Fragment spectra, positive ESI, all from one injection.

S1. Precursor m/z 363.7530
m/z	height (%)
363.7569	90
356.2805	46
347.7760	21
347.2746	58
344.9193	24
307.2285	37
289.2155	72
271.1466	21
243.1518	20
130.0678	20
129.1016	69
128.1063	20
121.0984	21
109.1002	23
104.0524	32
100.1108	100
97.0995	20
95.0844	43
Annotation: By mass alone: 100.1108 C6H14N+, 97.0995 C7H13+. No confident formula. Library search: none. Observed at 445 s.

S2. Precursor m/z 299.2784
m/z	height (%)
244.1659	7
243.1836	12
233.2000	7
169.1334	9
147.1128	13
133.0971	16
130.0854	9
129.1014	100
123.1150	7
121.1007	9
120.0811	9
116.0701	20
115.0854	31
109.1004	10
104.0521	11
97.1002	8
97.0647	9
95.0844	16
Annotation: By mass alone: 115.0854 C5H11N2O+, 97.1002 C7H13+. Tentative formulas, best first: C16H35N4O+ (score 0.12, explains 69%). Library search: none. Observed at 464 s.

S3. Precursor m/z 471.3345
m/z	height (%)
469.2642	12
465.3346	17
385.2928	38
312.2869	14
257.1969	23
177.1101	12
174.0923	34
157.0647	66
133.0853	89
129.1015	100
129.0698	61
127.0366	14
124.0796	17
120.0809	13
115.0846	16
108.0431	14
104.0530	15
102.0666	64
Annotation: By mass alone: 115.0846 C5H11N2O+. No confident formula. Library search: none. Observed at 464 s.

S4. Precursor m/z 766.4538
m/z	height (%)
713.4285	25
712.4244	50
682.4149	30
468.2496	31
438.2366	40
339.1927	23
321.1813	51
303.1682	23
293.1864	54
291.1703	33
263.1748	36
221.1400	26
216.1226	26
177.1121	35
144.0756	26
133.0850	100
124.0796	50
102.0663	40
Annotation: Losses from the precursor: 3 H2O to 712.4244. No confident formula. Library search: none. Observed at 461 s.

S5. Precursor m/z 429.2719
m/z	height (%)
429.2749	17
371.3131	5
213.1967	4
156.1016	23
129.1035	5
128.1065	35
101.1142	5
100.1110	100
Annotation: Tentative formulas, best first: C25H37N2O4+ (score 0.66, explains 77%); C22H41N2O4S+ (score 0.15, explains 84%). Top candidate: [M+H]+ of C25H36N2O4. Under C25H37N2O4+: fragment formulas: 213.1967 C12H25N2O+, 156.1016 C8H14NO2+, 128.1065 C7H14NO+, 100.1110 C6H14N+. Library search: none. Observed at 413 s.

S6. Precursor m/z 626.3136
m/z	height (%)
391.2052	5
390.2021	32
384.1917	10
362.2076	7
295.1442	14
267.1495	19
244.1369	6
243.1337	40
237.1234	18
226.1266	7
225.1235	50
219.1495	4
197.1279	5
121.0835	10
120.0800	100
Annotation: Best ion formula, uncertain: C32H44N5O8+. Estimated probability 0.57. Observed at 417 s.
Fragment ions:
267.1495 C17H19N2O+
219.1495 C13H19N2O+
197.1279 C10H17N2O2+
120.0800 C8H10N+
Chance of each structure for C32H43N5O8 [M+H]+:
CCC(C)C(N)C(=O)NC(CCC(=O)O)C(=O)NC(Cc1ccccc1)C(=O)NC(Cc1ccccc1)C(=O)NC(C)C(=O)O (26%)
CCOC(=O)CC(NC(=O)C(N)C(C)C)C(=O)NC(Cc1ccccc1)C(=O)NC(Cc1ccccc1)C(=O)NC(C)C(=O)O (in silico) (4%)
not listed (70%)

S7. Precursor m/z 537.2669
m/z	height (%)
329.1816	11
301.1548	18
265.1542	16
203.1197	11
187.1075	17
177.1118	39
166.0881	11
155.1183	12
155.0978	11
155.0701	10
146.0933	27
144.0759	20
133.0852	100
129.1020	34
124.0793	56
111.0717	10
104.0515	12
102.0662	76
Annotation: No confident formula. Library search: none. Observed at 419 s.

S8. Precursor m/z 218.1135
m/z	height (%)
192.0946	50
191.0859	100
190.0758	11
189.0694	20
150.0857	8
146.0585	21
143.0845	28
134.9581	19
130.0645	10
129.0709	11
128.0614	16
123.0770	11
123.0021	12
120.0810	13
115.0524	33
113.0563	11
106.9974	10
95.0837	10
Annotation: Best ion formula, uncertain: C11H17NNaO2+. This ion alone may not settle the call. Much of the strong signal is not assigned to this ion. Observed at 453 s.

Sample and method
Organism or sample type: Photorhabdus or Xenorhabdus
Mass spectrometer: impact
Preparation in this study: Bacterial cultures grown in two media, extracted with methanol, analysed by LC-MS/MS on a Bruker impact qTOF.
Material: bacterial culture extract
Extract: methanol
Method: Bruker impact qTOF LC-MS/MS
Study: PhotoXeno Thai screen
Tags: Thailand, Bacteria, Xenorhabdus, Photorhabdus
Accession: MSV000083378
